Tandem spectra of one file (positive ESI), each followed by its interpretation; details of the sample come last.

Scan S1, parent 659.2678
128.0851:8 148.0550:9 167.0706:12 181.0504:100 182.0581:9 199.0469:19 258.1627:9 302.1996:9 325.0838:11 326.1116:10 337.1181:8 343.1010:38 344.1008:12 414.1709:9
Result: Not annotated. Retention time: 4.0 min.

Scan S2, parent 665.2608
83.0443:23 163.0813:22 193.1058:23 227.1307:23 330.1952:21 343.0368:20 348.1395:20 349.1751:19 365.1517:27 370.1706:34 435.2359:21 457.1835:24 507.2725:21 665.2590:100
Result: Ion formula probably C34H42NaO12+. Another ion of the same compound would help confirm this. Retention time: 4.1 min.
Peaks:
  665.2590 C34H42NaO12+ (precursor)
  349.1751 C21H26NaO3+
  193.1058 C8H17O5+

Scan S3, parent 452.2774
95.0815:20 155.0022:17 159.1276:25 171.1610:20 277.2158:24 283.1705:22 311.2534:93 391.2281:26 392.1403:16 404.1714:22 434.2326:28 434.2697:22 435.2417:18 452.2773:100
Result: Ion formula C21H43NO7P+; adduct and structure open. This scan alone may not settle the call. Retention time: 5.4 min.

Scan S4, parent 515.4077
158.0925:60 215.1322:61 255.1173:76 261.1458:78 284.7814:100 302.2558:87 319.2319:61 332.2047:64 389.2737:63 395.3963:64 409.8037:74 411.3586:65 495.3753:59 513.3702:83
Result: Ion formula probably C31H56NaO4+. Another ion of the same compound would help confirm this. Retention time: 8.7 min.

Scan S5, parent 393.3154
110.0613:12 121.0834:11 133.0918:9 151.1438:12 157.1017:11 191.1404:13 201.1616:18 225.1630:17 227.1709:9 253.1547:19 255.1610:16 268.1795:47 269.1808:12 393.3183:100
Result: By mass alone: 157.1017 C12H13+. Retention time: 9.0 min.

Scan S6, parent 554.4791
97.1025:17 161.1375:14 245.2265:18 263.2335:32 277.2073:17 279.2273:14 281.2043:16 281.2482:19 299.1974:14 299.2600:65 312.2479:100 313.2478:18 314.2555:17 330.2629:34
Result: Ion formula probably C33H64NO5+. This scan alone may not settle the call. Some main peaks are unassigned, so the spectrum may be mixed. Retention time: 9.5 min.

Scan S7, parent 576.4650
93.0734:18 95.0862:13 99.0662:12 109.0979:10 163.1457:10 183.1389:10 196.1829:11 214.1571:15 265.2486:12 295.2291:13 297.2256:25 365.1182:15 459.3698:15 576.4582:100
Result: Ion formula probably C33H63NNaO5+. Another ion of the same compound would help confirm this. Retention time: 9.5 min.
Peaks:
  576.4582 C33H63NNaO5+ (precursor)
  295.2291 C18H31O3+
  265.2486 C16H34NaO+
  183.1389 C11H19O2+
  95.0862 C7H11+

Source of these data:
Organism or sample type: Homo sapiens
Mass spectrometer: maXis
Study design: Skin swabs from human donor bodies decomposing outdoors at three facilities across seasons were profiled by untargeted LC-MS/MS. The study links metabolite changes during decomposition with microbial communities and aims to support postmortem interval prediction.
Material: skin swab
Clinical group: deceased
Treatment: decomposition of donor body outdoors
Method: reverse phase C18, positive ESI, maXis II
Extract: 80% methanol
Project: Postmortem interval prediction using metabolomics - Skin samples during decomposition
